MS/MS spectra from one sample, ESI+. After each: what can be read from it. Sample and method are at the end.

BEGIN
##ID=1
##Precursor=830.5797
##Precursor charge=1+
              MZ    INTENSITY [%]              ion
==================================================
        145.1017                3
        147.1173                4
        159.1171                4        C12H15+
        199.1490                4
        209.1331                4
        213.1644                7        C16H21+
        227.1434                5       C16H19O+
        231.1747                7       C16H23O+
        243.1383                4
        245.1539                5      C16H21O2+
        271.1696                3
        307.2425                5        C23H31+
        313.2165                4
        317.2270                4
        325.2531               11       C23H33O+
        335.2375               12       C24H31O+
        343.2636                3
        353.2480               57      C24H33O2+
        354.2513               12
        355.2642                5      C24H35O2+
        371.2587              100      C24H35O3+
        372.2620               23
        373.2748                4
        389.2693               72      C24H37O4+
        390.2726               15
        407.2798               77      C24H39O5+
        408.2831               19
        424.3065                3
END
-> [2M+NH4]+ of C24H38O5; a weak lead is 3-alpha-7-beta-12-keto, CC(CCC(=O)O)C1CCC2C3C(O)CC4CC(O)CCC4(C)C3CC(=O)C12C or something close to it. Another ion of the same compound would help confirm this. Confidence 0.54. Observed at 4.0 min.

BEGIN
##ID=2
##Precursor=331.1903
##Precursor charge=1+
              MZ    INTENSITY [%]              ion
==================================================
         60.0449               70
         81.0702               23          C6H9+
         93.0702               19          C7H9+
         95.0857               27         C7H11+
        107.0858               26         C8H11+
        109.1016               47         C8H13+
        117.0703               16          C9H9+
        133.1018               21        C10H13+
        143.0860               17        C11H11+
        147.1174               43        C11H15+
        155.0860               18        C12H11+
        157.1014               48        C12H13+
        187.1123               17       C13H15O+
        193.1232               38      C12H17O2+
        203.1076               72      C13H15O2+
        211.1490               19        C16H19+
        225.1277               23       C16H17O+
        239.1799               53 C18H23+ loss of C2H4O4
        251.1799               38 C19H23+ loss of CH4O4
        267.1749               90 C19H23O+ loss of CH2O2 + H2O
        268.1778               21
        269.1905              100 C19H25O+ loss of CH2O3
        285.1855               90 C19H25O2+ loss of CH2O2
        287.2018               19 C19H27O2+ loss of CO2
        297.1853               18
        313.1806               36 C20H25O3+ loss of H2O
        315.1962               69
        331.1909               69 C20H27O4+ (precursor)
END
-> Likely formula C20H26O4 ([M+H]+, ion C20H27O4+). Class: Prenol lipids. Confidence 0.87. Observed at 4.0 min.
Ranked candidates for C20H26O4 [M+H]+: 11% CC(C(=O)O)c1ccc2c(c1)CCC1C(C)(C(=O)O)CCCC21C; 6% 15-Hydroxy-7-oxodehydroabietic acid, CC(C)(O)c1ccc2c(c1)C(=O)CC1C(C)(C(=O)O)CCCC21C; 83% other

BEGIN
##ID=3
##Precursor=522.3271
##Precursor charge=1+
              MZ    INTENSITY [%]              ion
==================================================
         75.0267               22         C3H7S+
         81.0701               24          C6H9+
         86.0966               25        C5H12N+
         95.0857               29         C7H11+
         97.1013               19         C7H13+
        107.0858               23         C8H11+
        109.1016               24         C8H13+
        121.1016               21         C9H13+
        126.0225              100      C2H8NO3S+
        132.1025               23      C6H14NO2+
        133.1017               23        C10H13+
        135.1173               23        C10H15+
        145.1017               48        C11H13+
        147.1175               32        C11H15+
        148.0044               45
        150.0588               29     C5H12NO2S+
        159.1171               55        C12H15+
        161.1328               26        C12H17+
        173.1331               19        C13H17+
        184.0741               23      C9H12O4+•
        199.1490               23        C15H19+
        201.1647               18        C15H21+
        213.1644               18        C16H21+
        241.1955               17        C18H25+
        253.1955               30        C19H25+
        379.3003               44       C27H39O+
        504.3149               54 C29H46NO4S+ loss of H2O
        505.3185               20
END
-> Best ion formula, uncertain: C29H48NO5S+. Class: Steroids and steroid derivatives. This scan alone may not settle the call. Confidence 0.84. Observed at 4.0 min.

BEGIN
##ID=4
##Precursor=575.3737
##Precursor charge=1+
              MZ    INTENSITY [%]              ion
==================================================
         81.0702               13          C6H9+
         95.0857               14         C7H11+
         97.1015               15         C7H13+
        107.0859               14         C8H11+
        109.1016               16         C8H13+
        126.0225               89      C2H8NO3S+
        131.0862               11        C10H11+
        133.1018               15        C10H13+
        145.1018               40        C11H13+
        147.1174               13        C11H15+
        157.1016               10        C12H13+
        159.1172               46        C12H15+
        161.1329               12        C12H17+
        171.1173               14        C13H15+
        173.1330               12        C13H17+
        185.1333               11        C14H17+
        199.1492               13        C15H19+
        213.1645               14        C16H21+
        227.1799               15        C17H23+
        241.1956               12        C18H25+
        250.1113               21    C10H20NO4S+
        253.1956               25        C19H25+
        379.3003               51
        380.3035               14
        504.3153              100 C29H46NO4S+ loss of H9NO3
        505.3186               36
        522.3272               66 C29H48NO5S+ loss of 2 H2O + NH3
        523.3304               24
END
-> [M+NH4]+ of C29H51NO7S; a weak lead is CC(CCCC(C)C1CCC2C3C(O)CC4CC(O)CCC4(C)C3CC(O)C12C)C(=O)NCCS(=O)(=O)O or something close to it. Class: Steroids and steroid derivatives. Confidence 0.52. Observed at 4.0 min.
Ranked candidates for C29H51NO7S [M+NH4]+: 27% CC(CCCC(C)C1CCC2C3C(O)CC4CC(O)CCC4(C)C3CC(O)C12C)C(=O)NCCS(=O)(=O)O; 3% CC(CCCC(C)C1CCC2C3C(O)CC4CC(O)CC(O)C4(C)C3CCC12C)C(=O)NCCS(=O)(=O)O; 70% other

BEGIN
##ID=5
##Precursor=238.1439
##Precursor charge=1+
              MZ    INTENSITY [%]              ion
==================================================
        109.0652                4
        136.1128                4
        137.0968                3
        178.1232              100 C11H16NO+ loss of C2H4O2
        179.1266               12
        238.1442               73 C13H20NO3+ (precursor)
END
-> Likely formula C13H19NO3 ([M+H]+, ion C13H20NO3+). Confidence 0.77. Observed at 4.0 min.

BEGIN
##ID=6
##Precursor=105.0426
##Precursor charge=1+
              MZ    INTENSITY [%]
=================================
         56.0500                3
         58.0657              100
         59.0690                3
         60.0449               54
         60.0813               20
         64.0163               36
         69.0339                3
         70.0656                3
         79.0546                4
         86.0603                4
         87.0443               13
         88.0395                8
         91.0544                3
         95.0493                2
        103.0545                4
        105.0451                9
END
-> Composition C4H6N2Na+; not identified further. Another ion of the same compound would help confirm this. Observed at 4.1 min.

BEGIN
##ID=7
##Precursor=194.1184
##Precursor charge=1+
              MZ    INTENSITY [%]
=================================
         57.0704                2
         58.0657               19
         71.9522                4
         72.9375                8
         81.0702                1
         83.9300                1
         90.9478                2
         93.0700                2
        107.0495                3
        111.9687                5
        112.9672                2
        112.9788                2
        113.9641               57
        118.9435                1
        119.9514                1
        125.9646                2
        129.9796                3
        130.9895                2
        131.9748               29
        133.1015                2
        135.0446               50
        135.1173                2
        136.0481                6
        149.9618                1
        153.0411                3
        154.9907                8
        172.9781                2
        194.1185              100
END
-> Likely formula C11H15NO2 ([M+H]+, ion C11H16NO2+). Observed at 4.1 min.

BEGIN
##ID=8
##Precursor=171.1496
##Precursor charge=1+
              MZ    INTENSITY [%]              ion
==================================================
         55.0548                7          C4H7+
         60.0450                5        C2H6NO+
         67.0546                8          C5H7+
         72.0448               63 C3H6NO+ loss of C6H13N
         72.9375                6
         74.0240                4
         83.0858               19 C6H11+ loss of C3H8N2O
         84.0447               39 C4H6NO+ loss of C5H13N
         84.0809                4 C5H10N+ loss of C4H9NO
         86.0966               89 C5H12N+ loss of C4H7NO
         88.9528               14
         89.0711              100 C3H9N2O+ loss of C6H10
         89.9400                8
        107.9507               13
        109.1016                7 C8H13+ loss of CH6N2O
        116.1074               11 C6H14NO+ loss of C3H5N
        122.0197               15
        125.9614                8
        130.0505               57
        130.0871                9
        130.1597               12
        130.9670               21
        132.0039                5
        132.1025               18
        148.0191                5
        148.9774               44
        150.0146               29
        171.1496               99 C9H19N2O+ (precursor)
END
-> Likely formula C9H18N2O ([M+H]+, ion C9H19N2O+). This scan alone may not settle the call. Confidence 0.80. Observed at 4.1 min.

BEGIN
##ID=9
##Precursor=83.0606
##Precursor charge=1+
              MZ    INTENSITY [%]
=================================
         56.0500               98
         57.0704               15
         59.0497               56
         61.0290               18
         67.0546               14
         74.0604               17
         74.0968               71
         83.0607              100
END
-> [M+H]+ of C4H6N2; best candidate, uncertain: Fomepizole, Cc1cn[nH]c1. Observed at 4.1 min.

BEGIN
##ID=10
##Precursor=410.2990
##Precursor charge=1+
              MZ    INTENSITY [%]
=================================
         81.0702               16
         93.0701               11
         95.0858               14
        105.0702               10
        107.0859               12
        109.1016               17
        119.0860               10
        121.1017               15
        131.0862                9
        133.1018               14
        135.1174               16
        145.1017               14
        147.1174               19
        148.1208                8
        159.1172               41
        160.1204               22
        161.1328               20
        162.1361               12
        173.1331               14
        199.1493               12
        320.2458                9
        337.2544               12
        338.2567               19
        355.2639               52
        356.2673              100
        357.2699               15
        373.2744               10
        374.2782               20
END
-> Composition C24H41O5+; not identified further. Class: Steroids and steroid derivatives. What was isolated is the M+1 isotope of that ion. Confidence 0.93. Observed at 4.1 min.

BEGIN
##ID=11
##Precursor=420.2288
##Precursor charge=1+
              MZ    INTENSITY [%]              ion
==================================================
        105.0703                2
        124.0762                3
        130.0658               34         C9H8N+
        131.0691                4
        164.0709                3
        166.0867               62      C9H12NO2+
        167.0900                6
        180.1025               21     C10H14NO2+
        181.1060                2
        291.1708               11    C16H23N2O3+
        295.1447              100    C18H19N2O2+
        296.1481               22
        303.1708                6    C17H23N2O3+
        333.2220                3
        341.2479                2
        351.2325                6
        369.2430                9
        387.2537                7
        405.2635                2
END
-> Best ion formula, uncertain: C25H30N3O3+. Confidence 0.61. Observed at 4.1 min.

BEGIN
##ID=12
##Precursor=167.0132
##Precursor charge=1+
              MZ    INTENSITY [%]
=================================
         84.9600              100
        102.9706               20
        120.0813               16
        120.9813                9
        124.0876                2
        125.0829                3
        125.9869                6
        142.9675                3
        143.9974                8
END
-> Probably not a sample metabolite as such: calcium adduct ion, CaC5H7N2O2+. Confidence 0.86. Observed at 4.1 min.

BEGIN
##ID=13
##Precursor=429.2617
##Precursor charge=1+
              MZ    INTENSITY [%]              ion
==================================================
         81.0702                5          C6H9+
         93.0701                3          C7H9+
         95.0857                7         C7H11+
        105.0702                3          C8H9+
        107.0859                5         C8H11+
        109.1016                3         C8H13+
        119.0860                4         C9H11+
        121.1016                5         C9H13+
        133.1018                4        C10H13+
        135.1175                5        C10H15+
        145.1018                6        C11H13+
        147.1174                6        C11H15+
        149.1329                3        C11H17+
        159.1172                7        C12H15+
        161.1327                5        C12H17+
        171.1172                3        C13H15+
        173.1331                4        C13H17+
        189.1282                3       C13H17O+
        195.1389                3      C12H19O2+
        325.2528                3       C23H33O+
        335.2376               11 C24H31O+ loss of H7NaO4
        343.2637                4 C23H35O2+ loss of CH3NaO3
        353.2484               15 C24H33O2+ loss of H5NaO3
        354.2521                3
        371.2589                7 C24H35O3+ loss of H3NaO2
        389.2690                6 C24H37O4+ loss of HNaO
        411.2903                3
        429.2621              100 C24H38NaO5+ (precursor)
END
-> [M+Na]+ of C24H38O5; a weak lead is CC(CCC(=O)O)C1CCC2C3C(=O)C(O)C4CC(O)CCC4(C)C3CCC12C or something close to it. Class: Steroids and steroid derivatives. Confidence 0.59. Observed at 4.1 min.

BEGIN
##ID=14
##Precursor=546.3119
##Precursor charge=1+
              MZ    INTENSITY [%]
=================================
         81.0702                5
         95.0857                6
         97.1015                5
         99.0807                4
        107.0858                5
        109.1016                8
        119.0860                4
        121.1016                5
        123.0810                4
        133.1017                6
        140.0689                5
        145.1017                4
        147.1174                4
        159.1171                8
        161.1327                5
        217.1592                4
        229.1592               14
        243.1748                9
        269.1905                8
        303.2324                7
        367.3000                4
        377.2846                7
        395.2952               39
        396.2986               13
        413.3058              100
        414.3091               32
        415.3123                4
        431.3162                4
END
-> Best ion formula, uncertain: C27H48NO8S+. Observed at 4.1 min.

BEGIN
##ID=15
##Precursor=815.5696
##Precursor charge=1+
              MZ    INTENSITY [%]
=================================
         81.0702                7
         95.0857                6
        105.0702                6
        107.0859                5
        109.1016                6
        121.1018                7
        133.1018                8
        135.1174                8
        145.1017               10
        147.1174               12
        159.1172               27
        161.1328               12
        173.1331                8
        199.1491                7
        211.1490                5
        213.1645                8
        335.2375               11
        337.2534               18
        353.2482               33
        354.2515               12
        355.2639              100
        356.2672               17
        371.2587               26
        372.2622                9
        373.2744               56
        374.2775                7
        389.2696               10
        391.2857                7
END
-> Fragments with one fitting formula: 173.1331 C13H17+, 161.1328 C12H17+, 159.1172 C12H15+, 147.1174 C11H15+, 145.1017 C11H13+, 135.1174 C10H15+, 133.1018 C10H13+, 121.1018 C9H13+, 109.1016 C8H13+, 107.0859 C8H11+, 105.0702 C8H9+, 95.0857 C7H11+, 81.0702 C6H9+. No formula scored well. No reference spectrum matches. Observed at 4.2 min.

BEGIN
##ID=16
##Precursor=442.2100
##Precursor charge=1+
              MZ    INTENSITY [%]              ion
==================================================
         81.0702               15          C6H9+
         83.0858                9         C6H11+
         93.0701               10          C7H9+
         95.0858               17         C7H11+
        107.0860               12         C8H11+
        109.1016               13         C8H13+
        121.1017               14         C9H13+
        123.1172               10         C9H15+
        125.0966                9        C8H13O+
        126.0224               10
        130.0659               12         C9H8N+
        147.1175               10        C11H15+
        149.0966               56       C10H13O+
        159.1172               11        C12H15+
        165.0915                9      C10H13O2+
        175.1125               10       C12H15O+
        188.0690               25    C9H11NNaO2+
        189.0772                9   C9H12NNaO2+•
        189.1283               20       C13H17O+
        202.0849               73   C10H13NNaO2+
        313.1530               21  C16H22N2NaO3+
        314.1568                9
        315.1684               12  C16H24N2NaO3+
        317.1268               46  C18H18N2NaO2+
        325.1529               19  C17H22N2NaO3+
        383.1655               26
        401.1765               17
        442.2109              100 C25H29N3NaO3+ (precursor)
END
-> Likely formula C25H29N3O3 ([M+Na]+, ion C25H29N3NaO3+). This scan alone may not settle the call. Confidence 0.71. Observed at 4.2 min.

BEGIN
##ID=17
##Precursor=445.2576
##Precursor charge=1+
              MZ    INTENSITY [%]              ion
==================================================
         67.0547               14          C5H7+
         75.0267               12
         81.0702               18          C6H9+
         90.0552               14
         93.0701               13          C7H9+
         95.0858               32         C7H11+
         97.0652                7         C6H9O+
        105.0703               12          C8H9+
        107.0860               17         C8H11+
        109.1016               17         C8H13+
        119.0860               15         C9H11+
        121.1017               13         C9H13+
        123.1172               12         C9H15+
        131.0862               12        C10H11+
        133.0653               20         C9H9O+
        133.1019               20        C10H13+
        145.1020               12        C11H13+
        149.0967               16       C10H13O+
        149.1330               13        C11H17+
        157.1017               12        C12H13+
        159.1170               13        C12H15+
        161.1328                7        C12H17+
        173.1331               15        C13H17+
        255.2118               21        C19H27+
        411.2899                7
        427.2468                7
        428.3175               17
        445.2576              100 C26H37O6+ (precursor)
END
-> Best ion formula, uncertain: C26H37O6+. This scan alone may not settle the call. Confidence 0.79. Observed at 4.2 min.
Ranked candidates for C26H36O6 [M+H]+: 11% COC1=C(C)C(=O)OC1=CC(C)CCCC(C)=CCCC(C)=CCCC1=CC(O)OC1=O; 6% COC1=C(C)C(=O)OC1=CC(C)CCCC(C)=CCCC(C)=CCCC1=CC(=O)OC1O; 83% other

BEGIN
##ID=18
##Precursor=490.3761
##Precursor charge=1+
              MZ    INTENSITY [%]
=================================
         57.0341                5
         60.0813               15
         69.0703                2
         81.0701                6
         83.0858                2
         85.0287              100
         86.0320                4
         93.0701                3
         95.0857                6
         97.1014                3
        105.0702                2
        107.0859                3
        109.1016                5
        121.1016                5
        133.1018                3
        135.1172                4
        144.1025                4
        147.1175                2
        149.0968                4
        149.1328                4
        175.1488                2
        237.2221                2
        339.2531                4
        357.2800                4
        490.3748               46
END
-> Fragments with one fitting formula: 109.1016 C8H13+, 95.0857 C7H11+, 85.0287 C4H5O2+, 81.0701 C6H9+, 60.0813 C3H10N+. Tentative formulas, best first: C26H52NO7+ 0.15. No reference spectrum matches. Observed at 4.2 min.

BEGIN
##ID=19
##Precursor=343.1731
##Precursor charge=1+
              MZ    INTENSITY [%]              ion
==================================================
         81.0701               10          C6H9+
         95.0856               12         C7H11+
        107.0858               40         C8H11+
        109.1016               10         C8H13+
        121.1015                9         C9H13+
        125.0966               10        C8H13O+
        129.0704               22         C10H9+
        133.1017               23        C10H13+
        135.1174               17        C10H15+
        143.0861               13        C11H11+
        147.1174               12        C11H15+
        149.1330                8        C11H17+
        153.0916                7       C9H13O2+
        161.1328                7        C12H17+
        177.0739               74       C11H13S+
        178.0773               11
        189.0740                6       C12H13S+
        191.0897               11       C12H15S+
        193.1020               17        C15H13+
        235.1484               16        C18H19+
        240.2325               80
        241.2359               15
        249.1642               47 C19H21+ loss of C2H6O2S
        250.1710               17
        297.1676               56 C20H25S+ loss of CH2O2
        298.1709               14
        325.1642                7 C21H25OS+ loss of H2O
        343.1731              100 C21H27O2S+ (precursor)
END
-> Best ion formula, uncertain: C21H27O2S+. Confidence 0.58. Observed at 4.2 min.

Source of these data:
Organism: Mus musculus
Acquired on: Q Exactive
Material: feces
Study: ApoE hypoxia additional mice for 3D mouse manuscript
Keywords: bile acids, murine
Accession: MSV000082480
